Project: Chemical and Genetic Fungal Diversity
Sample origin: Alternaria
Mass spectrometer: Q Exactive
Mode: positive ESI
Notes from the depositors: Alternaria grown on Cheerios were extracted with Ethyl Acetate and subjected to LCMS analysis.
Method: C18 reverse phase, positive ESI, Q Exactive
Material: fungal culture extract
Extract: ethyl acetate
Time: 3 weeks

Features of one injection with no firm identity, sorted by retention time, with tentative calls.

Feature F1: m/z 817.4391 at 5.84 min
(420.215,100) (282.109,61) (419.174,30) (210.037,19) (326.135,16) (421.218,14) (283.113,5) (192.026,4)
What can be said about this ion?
Ion C48H62N2NaO8+, likely [2M+Na]+ of C24H31NO4; structure open. Another ion of the same compound would help confirm this. Confidence 0.84.
Peak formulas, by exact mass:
  192.026 C7H7NNaO4+
  210.037 C7H9NNaO5+
  282.109 C15H17NNaO3+
  326.135 C17H21NNaO4+
  419.174 C28H23N2O2+
  420.215 C26H30NO4+

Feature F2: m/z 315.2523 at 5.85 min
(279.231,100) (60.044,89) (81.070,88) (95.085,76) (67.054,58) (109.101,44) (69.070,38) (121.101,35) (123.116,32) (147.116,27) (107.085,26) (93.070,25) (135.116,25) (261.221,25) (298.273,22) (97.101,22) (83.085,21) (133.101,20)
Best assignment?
A weak lead: FA 18:1;O2, C18H34O4, [M+H]+. Confidence 0.59.
Peak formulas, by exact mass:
  67.054 C5H7+
  69.070 C5H9+
  81.070 C6H9+
  83.085 C6H11+
  93.070 C7H9+
  95.085 C7H11+
  97.101 C7H13+
  107.085 C8H11+
  109.101 C8H13+
  123.116 C9H15+
  133.101 C10H13+
  135.116 C10H15+
  147.116 C11H15+
  261.221 C18H29O+ (loss of 3 H2O)
  279.231 C18H31O2+ (loss of 2 H2O)

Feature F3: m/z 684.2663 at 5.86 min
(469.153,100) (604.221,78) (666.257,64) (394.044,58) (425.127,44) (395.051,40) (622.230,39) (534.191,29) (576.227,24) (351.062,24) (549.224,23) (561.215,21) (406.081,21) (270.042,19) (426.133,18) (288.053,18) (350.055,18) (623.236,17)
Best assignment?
Precursor loses H2O to 666.257. Tentative formulas, best first: C39H39N3NaO7+ (100% of fragment height). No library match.

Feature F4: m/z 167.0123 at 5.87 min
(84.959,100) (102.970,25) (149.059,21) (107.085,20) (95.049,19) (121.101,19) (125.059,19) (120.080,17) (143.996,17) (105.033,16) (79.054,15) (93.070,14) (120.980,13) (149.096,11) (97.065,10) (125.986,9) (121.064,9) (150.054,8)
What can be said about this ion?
Probably not a sample metabolite as such: calcium adduct ion, CaC5H7N2O2+. Confidence 0.54.

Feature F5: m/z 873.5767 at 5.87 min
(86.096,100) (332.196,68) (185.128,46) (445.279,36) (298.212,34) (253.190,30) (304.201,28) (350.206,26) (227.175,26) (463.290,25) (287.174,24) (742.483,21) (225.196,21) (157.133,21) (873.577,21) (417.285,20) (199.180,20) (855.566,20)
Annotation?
Precursor loses H2O to 855.566. Small ions: 157.133 C8H17N2O+, 86.096 C5H12N+. Commonly read as 86.096 (leucine or isoleucine immonium), though other structures fit. No confident formula. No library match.

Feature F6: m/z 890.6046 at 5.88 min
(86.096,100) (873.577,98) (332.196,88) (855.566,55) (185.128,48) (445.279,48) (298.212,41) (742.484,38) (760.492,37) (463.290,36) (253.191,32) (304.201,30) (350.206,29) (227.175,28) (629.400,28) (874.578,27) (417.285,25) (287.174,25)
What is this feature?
Precursor loses NH3 to 873.577, H2O + NH3 to 855.566. Small ions: 86.096 C5H12N+. Commonly read as 86.096 (leucine or isoleucine immonium), though other structures fit. No confident formula. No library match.

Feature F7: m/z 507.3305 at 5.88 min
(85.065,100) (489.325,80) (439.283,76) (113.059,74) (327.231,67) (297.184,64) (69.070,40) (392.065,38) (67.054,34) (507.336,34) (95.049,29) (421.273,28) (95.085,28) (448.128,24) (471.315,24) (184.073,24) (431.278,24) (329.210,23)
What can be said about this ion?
Ion C29H47O7+, likely [M+H]+ of C29H46O7; structure open. Confidence 0.85.
Peak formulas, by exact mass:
  67.054 C5H7+
  69.070 C5H9+
  85.065 C5H9O+
  95.049 C6H7O+
  95.085 C7H11+
  113.059 C6H9O2+
  184.073 C9H12O4+•
  327.231 C22H31O2+
  329.210 C21H29O3+
  421.273 C28H37O3+ (loss of CH10O4)
  431.278 C26H39O5+ (loss of C3H8O2)
  439.283 C28H39O4+ (loss of CH8O3)

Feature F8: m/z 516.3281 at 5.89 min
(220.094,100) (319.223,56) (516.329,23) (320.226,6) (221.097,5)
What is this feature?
Ion C28H47NNaO6+, likely [M+Na]+ of C28H47NO6; structure open. Confidence 0.81.
Peak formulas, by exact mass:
  220.094 C10H15NNaO3+
  319.223 C18H32NaO3+
  516.329 precursor

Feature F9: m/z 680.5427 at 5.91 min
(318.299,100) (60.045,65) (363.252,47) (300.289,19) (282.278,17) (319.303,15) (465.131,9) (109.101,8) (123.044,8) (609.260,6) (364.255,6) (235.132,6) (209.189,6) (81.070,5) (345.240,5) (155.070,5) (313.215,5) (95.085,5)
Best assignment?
Small ions: 155.070 C8H11O3+, 123.044 C7H7O2+, 109.101 C8H13+, 95.085 C7H11+, 81.070 C6H9+, 60.045 C2H6NO+. Tentative formulas, best first: C40H74NO7+ (83% of fragment height). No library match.

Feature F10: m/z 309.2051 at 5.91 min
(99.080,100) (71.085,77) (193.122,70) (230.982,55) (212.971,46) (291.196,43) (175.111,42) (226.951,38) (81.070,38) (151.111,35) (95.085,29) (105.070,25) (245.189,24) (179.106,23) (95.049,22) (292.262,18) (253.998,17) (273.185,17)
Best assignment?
A weak lead: FA 18:4;O2, C18H28O4, [M+H]+. Confidence 0.66.
Peak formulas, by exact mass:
  71.085 C5H11+
  81.070 C6H9+
  95.049 C6H7O+
  95.085 C7H11+
  99.080 C6H11O+
  105.070 C8H9+
  151.111 C10H15O+
  175.111 C12H15O+
  179.106 C11H15O2+
  193.122 C12H17O2+
  245.189 C17H25O+ (loss of CH2O2 + H2O)
  273.185 C18H25O2+ (loss of 2 H2O)

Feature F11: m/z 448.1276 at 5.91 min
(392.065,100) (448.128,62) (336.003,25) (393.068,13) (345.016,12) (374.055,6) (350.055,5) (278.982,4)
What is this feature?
Likely metal adduct ion. Confidence 0.50.

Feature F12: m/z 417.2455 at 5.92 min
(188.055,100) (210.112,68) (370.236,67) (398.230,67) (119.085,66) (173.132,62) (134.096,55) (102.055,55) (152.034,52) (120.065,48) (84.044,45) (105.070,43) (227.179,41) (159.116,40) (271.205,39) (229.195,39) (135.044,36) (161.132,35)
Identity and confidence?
Best ion formula, uncertain: C24H34NO5+. What was isolated is the M+1 isotope of that ion. Confidence 0.79.

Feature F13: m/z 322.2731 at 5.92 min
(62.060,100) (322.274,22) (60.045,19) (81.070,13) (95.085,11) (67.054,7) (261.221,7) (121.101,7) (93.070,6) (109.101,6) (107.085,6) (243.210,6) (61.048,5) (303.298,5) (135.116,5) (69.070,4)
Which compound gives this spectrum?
A weak lead: NAE 18:3, C20H35NO2, [M+H]+. Confidence 0.96.
Peak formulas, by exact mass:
  60.045 C2H6NO+
  62.060 C2H8NO+
  67.054 C5H7+
  69.070 C5H9+
  81.070 C6H9+
  93.070 C7H9+
  95.085 C7H11+
  107.085 C8H11+
  109.101 C8H13+
  135.116 C10H15+
  243.210 C18H27+ (loss of C2H9NO2)
  261.221 C18H29O+ (loss of C2H7NO)
  322.274 precursor

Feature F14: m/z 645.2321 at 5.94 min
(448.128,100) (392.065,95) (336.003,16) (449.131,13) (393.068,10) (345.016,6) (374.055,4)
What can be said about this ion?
Best ion formula, uncertain: C33H39O13+. What was isolated is the M+2 isotope of that ion.

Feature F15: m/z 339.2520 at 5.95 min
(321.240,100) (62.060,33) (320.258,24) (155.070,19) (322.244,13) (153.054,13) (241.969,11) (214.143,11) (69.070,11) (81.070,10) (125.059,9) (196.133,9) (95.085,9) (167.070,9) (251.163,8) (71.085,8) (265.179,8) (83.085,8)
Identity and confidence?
Ion C20H35O4+, likely [M+H]+ of C20H34O4; structure open.

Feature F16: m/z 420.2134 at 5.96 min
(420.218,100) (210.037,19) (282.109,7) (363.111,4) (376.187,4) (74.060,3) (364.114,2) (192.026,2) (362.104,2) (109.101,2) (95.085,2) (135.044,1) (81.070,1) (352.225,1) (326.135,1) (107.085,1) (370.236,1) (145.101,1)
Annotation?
Small ions: 145.101 C11H13+, 109.101 C8H13+, 107.085 C8H11+, 95.085 C7H11+, 81.070 C6H9+, 74.060 C3H8NO+. No confident formula. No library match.

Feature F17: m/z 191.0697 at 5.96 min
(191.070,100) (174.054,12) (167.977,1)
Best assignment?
Ion formula C11H11O3+; adduct and structure open. This scan alone may not settle the call.

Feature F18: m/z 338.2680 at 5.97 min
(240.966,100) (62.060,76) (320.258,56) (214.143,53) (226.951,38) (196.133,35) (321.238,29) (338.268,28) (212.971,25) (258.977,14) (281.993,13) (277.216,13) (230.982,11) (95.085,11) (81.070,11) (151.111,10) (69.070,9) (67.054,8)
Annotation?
Ion formula C20H36NO3+; adduct and structure open. Confidence 0.99.
Peak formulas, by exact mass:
  62.060 C2H8NO+
  67.054 C5H7+
  69.070 C5H9+
  81.070 C6H9+
  95.085 C7H11+
  151.111 C10H15O+
  196.133 C11H18NO2+
  214.143 C11H20NO3+
  277.216 C18H29O2+ (loss of C2H7NO)
  320.258 C20H34NO2+ (loss of H2O)
  338.268 precursor

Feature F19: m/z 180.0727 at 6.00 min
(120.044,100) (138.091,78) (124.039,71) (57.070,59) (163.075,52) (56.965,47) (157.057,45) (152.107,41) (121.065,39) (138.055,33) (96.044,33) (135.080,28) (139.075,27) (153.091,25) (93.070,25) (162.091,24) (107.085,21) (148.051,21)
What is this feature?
Small ions: 107.085 C8H11+, 96.044 C5H6NO+, 57.070 C4H9+. No confident formula. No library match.

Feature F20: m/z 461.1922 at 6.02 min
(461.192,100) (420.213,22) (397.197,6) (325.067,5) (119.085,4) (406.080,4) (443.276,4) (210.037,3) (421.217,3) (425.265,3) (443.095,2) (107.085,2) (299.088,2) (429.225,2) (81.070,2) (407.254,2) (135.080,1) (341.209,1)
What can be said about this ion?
Best ion formula, uncertain: C26H30NaO6+. This scan alone may not settle the call.

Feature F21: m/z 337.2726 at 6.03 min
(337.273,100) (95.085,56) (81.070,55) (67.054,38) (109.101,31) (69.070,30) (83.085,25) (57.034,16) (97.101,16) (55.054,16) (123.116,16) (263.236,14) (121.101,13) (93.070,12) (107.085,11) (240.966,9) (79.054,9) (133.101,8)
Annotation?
Likely the lipid MG 18:2 (C21H38O4, [M+H-H2O]+). Confidence 0.70.
Peak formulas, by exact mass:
  55.054 C4H7+
  57.034 C3H5O+
  67.054 C5H7+
  69.070 C5H9+
  79.054 C6H7+
  81.070 C6H9+
  83.085 C6H11+
  93.070 C7H9+
  95.085 C7H11+
  97.101 C7H13+
  107.085 C8H11+
  109.101 C8H13+
  123.116 C9H15+
  133.101 C10H13+
  263.236 C18H31O+ (loss of C3H6O2)
  337.273 precursor

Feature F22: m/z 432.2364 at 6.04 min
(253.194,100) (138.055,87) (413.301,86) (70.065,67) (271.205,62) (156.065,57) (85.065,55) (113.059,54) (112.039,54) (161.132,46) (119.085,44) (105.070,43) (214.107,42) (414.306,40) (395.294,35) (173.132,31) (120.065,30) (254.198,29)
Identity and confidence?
Best ion formula, uncertain: C24H34NO6+. Confidence 0.56.
Peak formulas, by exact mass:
  70.065 C4H8N+
  85.065 C5H9O+
  105.070 C8H9+
  112.039 C5H6NO2+
  113.059 C6H9O2+
  119.085 C9H11+
  120.065 C4H10NO3+
  138.055 C7H8NO2+
  156.065 C7H10NO3+
  161.132 C12H17+
  173.132 C13H17+
  214.107 C10H16NO4+
  253.194 C19H25+
  271.205 C19H27O+

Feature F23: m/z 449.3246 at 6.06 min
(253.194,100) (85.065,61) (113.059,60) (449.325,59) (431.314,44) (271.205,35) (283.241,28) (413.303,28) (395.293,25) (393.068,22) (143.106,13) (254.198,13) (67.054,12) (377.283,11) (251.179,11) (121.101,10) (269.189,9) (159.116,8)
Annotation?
Best ion formula, uncertain: C27H45O5+. Confidence 0.59.
Peak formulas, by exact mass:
  67.054 C5H7+
  85.065 C5H9O+
  113.059 C6H9O2+
  143.106 C8H15O2+
  159.116 C12H15+
  271.205 C19H27O+
  283.241 C21H31+
  377.283 C27H37O+ (loss of H8O4)
  395.293 C27H39O2+ (loss of 3 H2O)
  413.303 C27H41O3+ (loss of 2 H2O)
  431.314 C27H43O4+ (loss of H2O)
  449.325 precursor

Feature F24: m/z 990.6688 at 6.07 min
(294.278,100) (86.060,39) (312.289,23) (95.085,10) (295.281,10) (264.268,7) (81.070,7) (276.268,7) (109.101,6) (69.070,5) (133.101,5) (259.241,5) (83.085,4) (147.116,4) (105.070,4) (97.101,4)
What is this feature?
Small ions: 109.101 C8H13+, 95.085 C7H11+, 86.060 C4H8NO+, 81.070 C6H9+, 69.070 C5H9+. No confident formula. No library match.

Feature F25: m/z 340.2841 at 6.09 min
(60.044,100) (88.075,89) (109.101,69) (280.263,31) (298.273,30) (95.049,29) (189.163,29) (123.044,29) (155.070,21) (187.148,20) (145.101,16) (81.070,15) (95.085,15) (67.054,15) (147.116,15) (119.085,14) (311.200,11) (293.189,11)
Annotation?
Best ion formula, uncertain: C20H38NO3+. Confidence 0.82.
Peak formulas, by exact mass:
  60.044 C2H6NO+
  67.054 C5H7+
  81.070 C6H9+
  88.075 C4H10NO+
  95.049 C6H7O+
  95.085 C7H11+
  109.101 C8H13+
  119.085 C9H11+
  123.044 C7H7O2+
  145.101 C11H13+
  147.116 C11H15+
  155.070 C8H11O3+
  187.148 C14H19+
  280.263 C18H34NO+ (loss of C2H4O2)
  298.273 C18H36NO2+ (loss of C2H2O)
